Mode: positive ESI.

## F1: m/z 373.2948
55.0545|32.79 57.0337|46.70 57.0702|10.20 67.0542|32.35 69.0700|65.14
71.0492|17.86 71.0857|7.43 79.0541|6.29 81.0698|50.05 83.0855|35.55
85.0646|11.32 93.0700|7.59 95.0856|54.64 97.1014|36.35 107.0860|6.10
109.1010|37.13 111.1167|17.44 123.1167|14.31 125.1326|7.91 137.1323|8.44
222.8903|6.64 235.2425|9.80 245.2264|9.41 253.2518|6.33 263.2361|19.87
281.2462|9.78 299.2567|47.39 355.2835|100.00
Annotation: Likely the lipid MG 18:1;O (C21H40O5, [M+H]+). RT 7.6 min.
Annotated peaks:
  355.2835 = C21H39O4+ (H2O lost)
  263.2361 = C18H31O+
  253.2518 = C17H33O+
  245.2264 = C18H29+
  235.2425 = C17H31+
  137.1323 = C10H17+
  125.1326 = C9H17+
  123.1167 = C9H15+
  111.1167 = C8H15+
  109.1010 = C8H13+
  107.0860 = C8H11+
  97.1014 = C7H13+
  95.0856 = C7H11+
  93.0700 = C7H9+
  85.0646 = C5H9O+
  83.0855 = C6H11+
  81.0698 = C6H9+
  79.0541 = C6H7+
  71.0857 = C5H11+
  71.0492 = C4H7O+
  69.0700 = C5H9+
  67.0542 = C5H7+
  57.0702 = C4H9+
  57.0337 = C3H5O+
  55.0545 = C4H7+

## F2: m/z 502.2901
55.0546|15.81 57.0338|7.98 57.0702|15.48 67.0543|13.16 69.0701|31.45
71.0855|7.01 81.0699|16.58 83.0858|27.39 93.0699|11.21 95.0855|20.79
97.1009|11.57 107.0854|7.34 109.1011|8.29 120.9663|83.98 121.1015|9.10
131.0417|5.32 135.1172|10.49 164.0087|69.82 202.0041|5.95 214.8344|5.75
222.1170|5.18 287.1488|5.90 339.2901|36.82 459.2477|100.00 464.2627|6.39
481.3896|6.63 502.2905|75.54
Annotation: Likely formula C23H46NO7P ([M+Na]+, ion C23H46NNaO7P+). Likely class: Glycerophospholipids. RT 7.6 min.
Annotated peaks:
  502.2905 = C23H46NNaO7P+ (precursor)
  459.2477 = C21H41NaO7P+ (C2H5N lost)
  339.2901 = C21H39O3+
  164.0087 = C2H8NNaO4P+
  135.1172 = C10H15+
  121.1015 = C9H13+
  109.1011 = C8H13+
  107.0854 = C8H11+
  97.1009 = C7H13+
  95.0855 = C7H11+
  93.0699 = C7H9+
  83.0858 = C6H11+
  81.0699 = C6H9+
  71.0855 = C5H11+
  69.0701 = C5H9+
  67.0543 = C5H7+
  57.0702 = C4H9+
  57.0338 = C3H5O+
  55.0546 = C4H7+

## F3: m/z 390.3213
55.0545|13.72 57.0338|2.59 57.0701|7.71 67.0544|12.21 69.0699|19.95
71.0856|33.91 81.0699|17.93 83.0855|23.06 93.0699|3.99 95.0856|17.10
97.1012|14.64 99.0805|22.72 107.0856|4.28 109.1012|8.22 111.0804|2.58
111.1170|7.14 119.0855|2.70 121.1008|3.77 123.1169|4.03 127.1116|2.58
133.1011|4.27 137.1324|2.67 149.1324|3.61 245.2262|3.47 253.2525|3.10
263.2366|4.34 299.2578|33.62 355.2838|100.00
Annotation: A weak lead: MG 18:1;O, C21H40O5, [M+NH4]+. RT 7.6 min.
Annotated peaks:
  355.2838 = C21H39O4+ (H2O + NH3 lost)
  299.2578 = C18H35O3+ (C3H9NO2 lost)
  263.2366 = C18H31O+
  133.1011 = C10H13+
  123.1169 = C9H15+
  111.1170 = C8H15+
  109.1012 = C8H13+
  107.0856 = C8H11+
  99.0805 = C6H11O+
  97.1012 = C7H13+
  95.0856 = C7H11+
  83.0855 = C6H11+
  81.0699 = C6H9+
  71.0856 = C5H11+
  69.0699 = C5H9+
  67.0544 = C5H7+
  57.0701 = C4H9+
  55.0545 = C4H7+

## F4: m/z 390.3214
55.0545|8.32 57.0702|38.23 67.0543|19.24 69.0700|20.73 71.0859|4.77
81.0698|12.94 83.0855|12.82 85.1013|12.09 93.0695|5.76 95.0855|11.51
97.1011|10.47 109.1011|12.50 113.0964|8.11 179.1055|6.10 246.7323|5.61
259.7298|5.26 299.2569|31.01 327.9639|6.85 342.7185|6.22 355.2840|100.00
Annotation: A weak lead: MG 18:1;O, C21H40O5, [M+NH4]+. RT 7.7 min.
Annotated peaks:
  355.2840 = C21H39O4+ (H2O + NH3 lost)
  299.2569 = C18H35O3+ (C3H9NO2 lost)
  113.0964 = C7H13O+
  109.1011 = C8H13+
  97.1011 = C7H13+
  95.0855 = C7H11+
  93.0695 = C7H9+
  85.1013 = C6H13+
  83.0855 = C6H11+
  81.0698 = C6H9+
  71.0859 = C5H11+
  69.0700 = C5H9+
  67.0543 = C5H7+
  57.0702 = C4H9+
  55.0545 = C4H7+

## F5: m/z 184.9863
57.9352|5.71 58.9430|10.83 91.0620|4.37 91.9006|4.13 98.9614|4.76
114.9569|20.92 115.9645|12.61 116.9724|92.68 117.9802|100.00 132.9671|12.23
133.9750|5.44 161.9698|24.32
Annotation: Reads as inorganic or metal-containing ion. RT 7.7 min.

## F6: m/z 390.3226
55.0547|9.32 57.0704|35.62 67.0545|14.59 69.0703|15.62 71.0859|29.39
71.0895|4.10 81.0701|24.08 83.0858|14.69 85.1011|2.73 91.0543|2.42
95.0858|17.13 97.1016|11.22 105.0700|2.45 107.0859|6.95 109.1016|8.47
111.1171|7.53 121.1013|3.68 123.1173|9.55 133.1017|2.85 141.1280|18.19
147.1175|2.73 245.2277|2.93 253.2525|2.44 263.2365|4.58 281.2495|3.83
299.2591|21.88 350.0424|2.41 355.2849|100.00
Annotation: A weak lead: MG 18:1;O, C21H40O5, [M+NH4]+. RT 7.8 min.
Annotated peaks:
  355.2849 = C21H39O4+ (H2O + NH3 lost)
  299.2591 = C18H35O3+ (C3H9NO2 lost)
  263.2365 = C18H31O+
  141.1280 = C9H17O+
  123.1173 = C9H15+
  111.1171 = C8H15+
  109.1016 = C8H13+
  107.0859 = C8H11+
  97.1016 = C7H13+
  95.0858 = C7H11+
  83.0858 = C6H11+
  81.0701 = C6H9+
  71.0859 = C5H11+
  69.0703 = C5H9+
  67.0545 = C5H7+
  57.0704 = C4H9+
  55.0547 = C4H7+

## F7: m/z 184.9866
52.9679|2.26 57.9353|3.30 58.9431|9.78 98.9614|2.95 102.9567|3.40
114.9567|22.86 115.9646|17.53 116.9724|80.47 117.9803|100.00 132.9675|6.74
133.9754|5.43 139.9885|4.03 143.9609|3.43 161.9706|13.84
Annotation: Reads as inorganic or metal-containing ion. RT 7.8 min.

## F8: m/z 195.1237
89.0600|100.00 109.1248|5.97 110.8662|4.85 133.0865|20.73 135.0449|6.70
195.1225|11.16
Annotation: Small ions: 133.0865 C6H13O3+, 89.0600 C4H9O2+. Possible markers: 133.0865 (polyethylene glycol unit), 89.0600 (polyethylene glycol unit). Tentative formulas, best first: C8H19O5+ (score 0.28, explains 67%). RT 7.8 min.

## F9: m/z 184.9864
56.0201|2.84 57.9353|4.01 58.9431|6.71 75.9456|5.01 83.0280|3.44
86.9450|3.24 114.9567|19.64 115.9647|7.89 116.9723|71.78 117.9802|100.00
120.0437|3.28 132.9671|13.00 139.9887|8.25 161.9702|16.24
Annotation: Reads as inorganic or metal-containing ion. RT 7.9 min.

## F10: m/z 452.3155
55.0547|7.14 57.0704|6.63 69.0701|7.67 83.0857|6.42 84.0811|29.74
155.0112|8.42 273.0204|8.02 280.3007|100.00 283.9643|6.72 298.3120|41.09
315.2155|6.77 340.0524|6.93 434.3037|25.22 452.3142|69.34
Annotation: A weak lead: LPE O-17:1, C22H46NO6P, [M+H]+. RT 7.9 min.
Annotated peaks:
  452.3142 = C22H47NO6P+ (precursor)
  434.3037 = C22H45NO5P+ (H2O lost)
  280.3007 = C19H38N+
  155.0112 = C3H8O5P+
  84.0811 = C5H10N+
  83.0857 = C6H11+
  69.0701 = C5H9+
  57.0704 = C4H9+
  55.0547 = C4H7+

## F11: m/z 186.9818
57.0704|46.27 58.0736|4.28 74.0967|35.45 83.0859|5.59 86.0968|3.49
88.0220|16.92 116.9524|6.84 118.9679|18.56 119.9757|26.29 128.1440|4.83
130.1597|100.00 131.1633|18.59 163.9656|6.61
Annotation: Unknown. RT 8.0 min.

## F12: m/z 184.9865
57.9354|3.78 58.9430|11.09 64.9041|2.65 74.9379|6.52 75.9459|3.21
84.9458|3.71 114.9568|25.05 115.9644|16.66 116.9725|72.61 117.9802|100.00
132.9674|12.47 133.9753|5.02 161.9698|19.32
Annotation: Reads as inorganic or metal-containing ion. RT 8.0 min.

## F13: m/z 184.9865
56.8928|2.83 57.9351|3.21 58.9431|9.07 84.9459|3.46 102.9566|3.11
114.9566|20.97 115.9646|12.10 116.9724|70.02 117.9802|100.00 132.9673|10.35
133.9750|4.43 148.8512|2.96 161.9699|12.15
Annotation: Reads as inorganic or metal-containing ion. RT 8.1 min.

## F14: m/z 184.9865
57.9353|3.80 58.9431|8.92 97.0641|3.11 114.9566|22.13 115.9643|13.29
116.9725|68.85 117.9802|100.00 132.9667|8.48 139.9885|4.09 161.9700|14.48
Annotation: Reads as inorganic or metal-containing ion. RT 8.1 min.

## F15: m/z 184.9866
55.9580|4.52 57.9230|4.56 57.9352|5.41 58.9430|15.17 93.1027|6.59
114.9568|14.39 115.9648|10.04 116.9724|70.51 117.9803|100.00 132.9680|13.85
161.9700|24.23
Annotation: Reads as inorganic or metal-containing ion. RT 8.2 min.

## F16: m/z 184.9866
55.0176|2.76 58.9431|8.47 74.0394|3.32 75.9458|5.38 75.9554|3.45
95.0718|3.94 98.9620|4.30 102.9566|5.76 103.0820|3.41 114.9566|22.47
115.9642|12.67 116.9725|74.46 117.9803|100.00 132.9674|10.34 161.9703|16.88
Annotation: Reads as inorganic or metal-containing ion. RT 8.2 min.

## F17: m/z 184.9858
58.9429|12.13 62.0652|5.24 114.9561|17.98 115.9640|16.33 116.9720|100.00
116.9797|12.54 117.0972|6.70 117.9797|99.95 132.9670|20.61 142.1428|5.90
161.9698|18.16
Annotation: Reads as inorganic or metal-containing ion. RT 8.4 min.

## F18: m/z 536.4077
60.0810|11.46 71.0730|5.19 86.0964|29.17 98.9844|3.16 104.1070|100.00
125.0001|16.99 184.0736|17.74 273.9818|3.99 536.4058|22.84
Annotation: Likely the lipid LPC O-20:1 (C28H58NO6P, [M+H]+). RT 8.5 min.
Annotated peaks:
  536.4058 = C28H59NO6P+ (precursor)
  184.0736 = C5H15NO4P+
  125.0001 = C2H6O4P+
  104.1070 = C5H14NO+
  86.0964 = C5H12N+
  60.0810 = C3H10N+

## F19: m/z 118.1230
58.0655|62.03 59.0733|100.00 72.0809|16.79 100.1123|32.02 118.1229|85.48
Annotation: [M+H]+ of C6H15NO, probably N,N-Diethylethanolamine, CCN(CC)CCO. Likely class: Organonitrogen compounds. RT 9.1 min.
Annotated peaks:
  118.1229 = C6H16NO+ (precursor)
  100.1123 = C6H14N+ (H2O lost)
  72.0809 = C4H10N+ (C2H6O lost)
  58.0655 = C3H8N+ (C3H8O lost)
Possible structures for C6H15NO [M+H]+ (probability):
  N,N-Diethylethanolamine, CCN(CC)CCO 85%
  not listed 15%

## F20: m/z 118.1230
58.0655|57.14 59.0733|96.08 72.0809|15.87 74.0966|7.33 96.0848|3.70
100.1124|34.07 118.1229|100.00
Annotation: [M+H]+ of C6H15NO, probably N,N-Diethylethanolamine, CCN(CC)CCO. Likely class: Organonitrogen compounds. RT 9.3 min.
Annotated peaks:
  118.1229 = C6H16NO+ (precursor)
  100.1124 = C6H14N+ (H2O lost)
  74.0966 = C4H12N+ (C2H4O lost)
  72.0809 = C4H10N+ (C2H6O lost)
  58.0655 = C3H8N+ (C3H8O lost)
Possible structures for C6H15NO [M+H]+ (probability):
  N,N-Diethylethanolamine, CCN(CC)CCO 85%
  not listed 15%

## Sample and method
Organism or sample type: Homo sapiens
MS platform: Q Exactive
Treatment: before Trikafta
Clinical group: cystic fibrosis
Title: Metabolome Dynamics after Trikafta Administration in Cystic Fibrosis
